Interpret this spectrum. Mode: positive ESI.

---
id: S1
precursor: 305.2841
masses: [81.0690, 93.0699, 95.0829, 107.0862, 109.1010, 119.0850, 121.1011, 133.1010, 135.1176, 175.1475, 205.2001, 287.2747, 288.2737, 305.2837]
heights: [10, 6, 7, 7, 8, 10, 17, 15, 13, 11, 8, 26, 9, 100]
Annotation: The ion is C21H37O+. Retention time: 400 s.
Possible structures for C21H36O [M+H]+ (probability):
  17alpha-hydroxy-C21-steroid, CCC1(O)CCC2C3CCC4CCCCC4(C)C3CCC21C (29%)
  CCC=C(C)C=CC1C(C)(O)CCC2C(C)(C)CCCC21C (8%)
  CC1CCC2(C)C(CCC3C2CCC2(C)C(O)C(C)CC32)C1 (7%)
  something else (56%)
Annotated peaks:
  81.0690: C6H9+
  93.0699: C7H9+
  107.0862: C8H11+ loss of C13H26O
  109.1010: C8H13+ loss of C13H24O
  119.0850: C9H11+ loss of C12H26O
  121.1011: C9H13+ loss of C12H24O
  133.1010: C10H13+ loss of C11H24O
  175.1475: C13H19+ loss of C8H18O
  305.2837: precursor

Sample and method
Source: Homo sapiens
Instrument: maXis impact HD
Material: stool (fecal swab)
Method: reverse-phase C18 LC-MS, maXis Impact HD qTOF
Extract: 90% ethanol-water
Project: American Gut Phase 1 - Metabolomics
MassIVE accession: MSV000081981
